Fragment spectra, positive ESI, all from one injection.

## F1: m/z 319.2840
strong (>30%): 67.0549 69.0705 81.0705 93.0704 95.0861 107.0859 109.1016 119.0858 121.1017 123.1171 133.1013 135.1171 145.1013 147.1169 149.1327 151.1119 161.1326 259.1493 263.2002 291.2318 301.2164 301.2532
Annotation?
C18H39O4+; most likely C18H38O4 as [M+H]+. No structure assigned. This scan alone may not settle the call. RT = 12.9 min

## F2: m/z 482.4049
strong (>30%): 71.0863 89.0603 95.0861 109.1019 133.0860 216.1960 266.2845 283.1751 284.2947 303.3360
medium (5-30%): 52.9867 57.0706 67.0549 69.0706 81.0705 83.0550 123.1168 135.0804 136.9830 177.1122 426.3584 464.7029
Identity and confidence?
Ion formula probably C25H56NO7+. This spectrum alone may not be enough to confirm it. RT = 12.8 min

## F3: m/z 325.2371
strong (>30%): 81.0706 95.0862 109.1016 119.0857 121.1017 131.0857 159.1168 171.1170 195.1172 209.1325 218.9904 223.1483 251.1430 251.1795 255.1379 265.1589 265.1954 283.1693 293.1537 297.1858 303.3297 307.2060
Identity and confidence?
Ion formula probably C19H33O4+. This scan alone may not settle the call. RT = 12.9 min

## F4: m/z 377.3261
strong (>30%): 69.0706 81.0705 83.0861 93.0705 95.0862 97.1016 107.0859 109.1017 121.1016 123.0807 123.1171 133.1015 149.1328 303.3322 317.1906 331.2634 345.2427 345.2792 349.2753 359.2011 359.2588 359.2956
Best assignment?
Ion formula probably C21H45O5+. This spectrum alone may not be enough to confirm it. RT = 13.1 min.
Chance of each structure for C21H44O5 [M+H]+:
0.24 2-[2-[2-(2-tridecoxyethoxy)ethoxy]ethoxy]ethanol, CCCCCCCCCCCCCOCCOCCOCCOCCO
0.03 2-[2-[2-[2-(11-methyldodecoxy)ethoxy]ethoxy]ethoxy]ethanol, CC(C)CCCCCCCCCCOCCOCCOCCOCCO
0.73 none of these

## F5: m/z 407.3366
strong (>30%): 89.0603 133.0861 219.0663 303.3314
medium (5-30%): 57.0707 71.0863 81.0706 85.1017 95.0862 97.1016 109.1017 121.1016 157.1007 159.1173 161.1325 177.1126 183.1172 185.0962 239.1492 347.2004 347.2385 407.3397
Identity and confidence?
Likely Laureth-5, CCCCCCCCCCCCOCCOCCOCCOCCOCCO or a close isomer (C22H46O6, [M+H]+). Class: Organooxygen compounds. RT = 12.8 min.
Chance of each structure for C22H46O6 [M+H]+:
0.50 Laureth-5, CCCCCCCCCCCCOCCOCCOCCOCCOCCO
0.04 CCCCCCCC(C)CCCOCCOCCOCCOCCOCCO
0.04 CCCCCCCCC(C)CCOCCOCCOCCOCCOCCO
0.42 none of these

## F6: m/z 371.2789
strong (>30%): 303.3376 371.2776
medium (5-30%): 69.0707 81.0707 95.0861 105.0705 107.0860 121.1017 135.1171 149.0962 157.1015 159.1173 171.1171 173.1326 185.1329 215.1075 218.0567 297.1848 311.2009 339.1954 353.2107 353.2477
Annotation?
Small ions: 157.1015 C12H13+, 121.1017 C9H13+, 95.0861 C7H11+. No formula scored well. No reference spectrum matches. RT = 12.8 min

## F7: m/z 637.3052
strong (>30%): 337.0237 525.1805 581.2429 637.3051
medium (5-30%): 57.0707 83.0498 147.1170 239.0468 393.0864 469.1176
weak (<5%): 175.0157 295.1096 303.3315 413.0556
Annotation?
Losses from the precursor: C4H8 to 581.2429. Tentatively CC(C)(C)c1ccc(OP2(=O)OCC3(CO2)COP(=O)(Oc2ccc(C(C)(C)C)cc2C(C)(C)C)OC3)c(C(C)(C)C)c1 (C33H50O8P2, [M+H]+). Class: Organic phosphoric acids and derivatives. RT = 13.2 min.
Chance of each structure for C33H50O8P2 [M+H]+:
0.65 CC(C)(C)c1ccc(OP2(=O)OCC3(CO2)COP(=O)(Oc2ccc(C(C)(C)C)cc2C(C)(C)C)OC3)c(C(C)(C)C)c1
0.35 none of these

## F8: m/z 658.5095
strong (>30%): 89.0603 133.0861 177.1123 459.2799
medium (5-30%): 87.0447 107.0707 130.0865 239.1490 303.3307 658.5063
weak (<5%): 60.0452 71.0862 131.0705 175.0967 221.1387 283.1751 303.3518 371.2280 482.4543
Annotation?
C33H72NO11+; most likely C33H68O11 as [M+NH4]+. No structure assigned. Class: Organooxygen compounds. RT = 12.9 min.
Chance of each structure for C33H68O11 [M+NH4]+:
0.23 C13-Alcohol-10-ethoxylate, CCCCCCCCCCCCCOCCOCCOCCOCCOCCOCCOCCOCCOCCOCCO
0.20 CCCCCCCCCCCC(C)OCCOCCOCCOCCOCCOCCOCCOCCOCCOCCO
0.05 CC(C)CCCCCCCCCCOCCOCCOCCOCCOCCOCCOCCOCCOCCOCCO
0.52 none of these

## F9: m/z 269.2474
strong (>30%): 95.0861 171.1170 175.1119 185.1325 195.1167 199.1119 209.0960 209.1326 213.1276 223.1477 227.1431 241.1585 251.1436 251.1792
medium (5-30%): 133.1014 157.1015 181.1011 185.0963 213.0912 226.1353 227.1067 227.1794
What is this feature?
Ion formula probably C17H33O2+. This spectrum alone may not be enough to confirm it. RT = 12.8 min

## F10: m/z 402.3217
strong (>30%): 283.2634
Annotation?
Ion formula probably C22H44NO5+. RT = 13.0 min

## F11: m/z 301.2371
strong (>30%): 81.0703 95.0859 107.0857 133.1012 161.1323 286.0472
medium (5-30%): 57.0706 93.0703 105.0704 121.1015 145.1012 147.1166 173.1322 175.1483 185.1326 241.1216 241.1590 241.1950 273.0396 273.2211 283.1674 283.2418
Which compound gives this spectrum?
Small ions: 95.0859 C7H11+, 93.0703 C7H9+, 81.0703 C6H9+. No formula scored well. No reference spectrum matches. RT = 13.4 min

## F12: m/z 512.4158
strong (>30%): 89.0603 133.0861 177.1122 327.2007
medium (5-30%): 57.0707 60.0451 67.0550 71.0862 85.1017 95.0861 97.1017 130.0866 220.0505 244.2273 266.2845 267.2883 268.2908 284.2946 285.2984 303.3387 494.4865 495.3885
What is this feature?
Fragment formulas: 177.1122 C8H17O4+, 133.0861 C6H13O3+, 89.0603 C4H9O2+, 71.0862 C5H11+. C26H58NO8+; most likely C26H54O8 as [M+NH4]+. No structure assigned. Class: Organooxygen compounds. RT = 12.7 min.
Chance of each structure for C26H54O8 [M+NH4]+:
0.38 Dodecylheptaglycol, CCCCCCCCCCCCOCCOCCOCCOCCOCCOCCOCCO
0.03 CCCCCCCCCCCCC(O)COCCOCCOCCOCCOCCOCCO
0.59 none of these

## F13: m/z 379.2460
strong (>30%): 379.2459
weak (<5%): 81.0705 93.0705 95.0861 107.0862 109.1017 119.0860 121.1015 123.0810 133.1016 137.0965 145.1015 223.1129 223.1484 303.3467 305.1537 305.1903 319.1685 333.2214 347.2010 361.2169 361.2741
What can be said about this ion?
Ion formula probably C20H36NaO5+. RT = 13.0 min

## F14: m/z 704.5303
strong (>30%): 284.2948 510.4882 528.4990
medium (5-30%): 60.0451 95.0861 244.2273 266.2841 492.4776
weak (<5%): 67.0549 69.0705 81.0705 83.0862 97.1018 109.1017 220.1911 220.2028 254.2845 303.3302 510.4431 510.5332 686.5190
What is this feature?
Losses from the precursor: C6H8O6 to 528.4990. Tentatively Alpha-Galactouronosylceramide II, CCCCCCCCCCCCCCCC(O)C(COC1OC(C(=O)O)C(O)C(O)C1O)NC(=O)C(O)CCCCCCCCCCCC or a related isomer (C38H73NO10, [M+H]+). Class: Sphingolipids. RT = 12.8 min.
Chance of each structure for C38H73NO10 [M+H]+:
0.69 Alpha-Galactouronosylceramide II, CCCCCCCCCCCCCCCC(O)C(COC1OC(C(=O)O)C(O)C(O)C1O)NC(=O)C(O)CCCCCCCCCCCC
0.31 none of these

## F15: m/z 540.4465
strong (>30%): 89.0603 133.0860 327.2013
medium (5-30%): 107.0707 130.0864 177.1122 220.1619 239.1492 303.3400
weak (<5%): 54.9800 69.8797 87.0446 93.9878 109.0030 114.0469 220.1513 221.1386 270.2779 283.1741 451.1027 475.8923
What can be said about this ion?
Tentatively CCCCCCCCCCCCCCOCCOCCOCCOCCOCCOCCOCCO or a related isomer (C28H58O8, [M+NH4]+). Class: Organooxygen compounds. RT = 13.4 min.
Chance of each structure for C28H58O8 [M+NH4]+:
0.59 CCCCCCCCCCCCCCOCCOCCOCCOCCOCCOCCOCCO
0.41 none of these

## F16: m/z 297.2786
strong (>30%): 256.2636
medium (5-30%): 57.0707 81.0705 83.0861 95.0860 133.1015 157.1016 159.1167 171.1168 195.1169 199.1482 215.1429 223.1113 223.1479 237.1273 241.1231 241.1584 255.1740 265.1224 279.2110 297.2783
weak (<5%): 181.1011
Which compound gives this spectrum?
Ion formula probably C19H37O2+. This scan alone may not settle the call. RT = 13.4 min

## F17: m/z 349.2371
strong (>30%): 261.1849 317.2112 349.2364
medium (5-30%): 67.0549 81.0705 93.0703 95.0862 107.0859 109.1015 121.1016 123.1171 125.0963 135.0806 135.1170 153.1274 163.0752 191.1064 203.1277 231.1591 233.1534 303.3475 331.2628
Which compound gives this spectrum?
Losses from the precursor: CH4O to 317.2112. C21H33O4+; most likely C21H32O4 as [M+H]+. No structure assigned. RT = 13.4 min

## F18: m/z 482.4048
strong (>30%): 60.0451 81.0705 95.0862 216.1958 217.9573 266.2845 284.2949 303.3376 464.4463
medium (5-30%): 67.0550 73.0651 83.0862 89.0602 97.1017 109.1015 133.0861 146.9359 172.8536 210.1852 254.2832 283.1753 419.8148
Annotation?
Ion formula probably C25H56NO7+. This spectrum alone may not be enough to confirm it. RT = 13.4 min

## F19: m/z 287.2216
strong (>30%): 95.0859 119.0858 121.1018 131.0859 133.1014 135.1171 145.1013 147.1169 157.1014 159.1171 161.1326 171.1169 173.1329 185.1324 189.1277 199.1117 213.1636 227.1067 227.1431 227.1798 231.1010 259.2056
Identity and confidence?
Ion formula probably C16H31O4+. RT = 13.1 min

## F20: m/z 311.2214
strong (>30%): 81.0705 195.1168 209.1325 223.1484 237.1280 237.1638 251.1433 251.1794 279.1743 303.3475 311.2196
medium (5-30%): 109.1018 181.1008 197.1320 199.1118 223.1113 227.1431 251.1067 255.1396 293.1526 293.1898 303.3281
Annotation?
Ion formula probably C18H31O4+. This scan alone may not settle the call. RT = 12.8 min

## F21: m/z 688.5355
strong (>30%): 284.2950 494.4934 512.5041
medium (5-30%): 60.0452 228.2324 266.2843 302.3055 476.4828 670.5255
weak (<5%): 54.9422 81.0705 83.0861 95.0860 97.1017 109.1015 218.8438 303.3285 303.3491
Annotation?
Losses from the precursor: C6H8O6 to 512.5041. Likely alpha-glucuronyl ceramide, CCCCCCCCCCCCCCCC(O)C(COC1OC(C(=O)O)C(O)C(O)C1O)NC(=O)CCCCCCCCCCCCC or a close isomer (C38H73NO9, [M+H]+). Class: Sphingolipids. RT = 13.0 min.
Chance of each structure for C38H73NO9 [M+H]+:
0.75 alpha-glucuronyl ceramide, CCCCCCCCCCCCCCCC(O)C(COC1OC(C(=O)O)C(O)C(O)C1O)NC(=O)CCCCCCCCCCCCC
0.25 none of these

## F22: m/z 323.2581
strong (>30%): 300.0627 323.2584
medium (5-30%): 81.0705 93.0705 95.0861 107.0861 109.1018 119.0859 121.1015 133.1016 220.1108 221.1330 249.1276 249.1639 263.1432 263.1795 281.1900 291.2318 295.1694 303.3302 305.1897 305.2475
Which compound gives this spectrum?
Losses from the precursor: H2O to 305.2475, CH4O to 291.2318. Main product ions: 291.2318 C19H31O2+, 109.1018 C8H13+, 95.0861 C7H11+. The ion is C20H35O3+. RT = 13.2 min

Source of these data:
Listed for the study as a whole: Synechococcus, environmental samples
Acquired on: Orbitrap QExactive HF
Study design: Interlaboratory comparison of LC-MS/MS analysis of marine dissolved organic matter and algal extracts. Samples include algal extract, a marine DOM mixture, and their mixtures at different ratios, with blanks and QC.
Preparation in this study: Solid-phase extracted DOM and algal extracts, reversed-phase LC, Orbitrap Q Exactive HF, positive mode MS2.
Material: marine DOM
Study: DOM Interlab-LCMS 2021 - lab15
Accession: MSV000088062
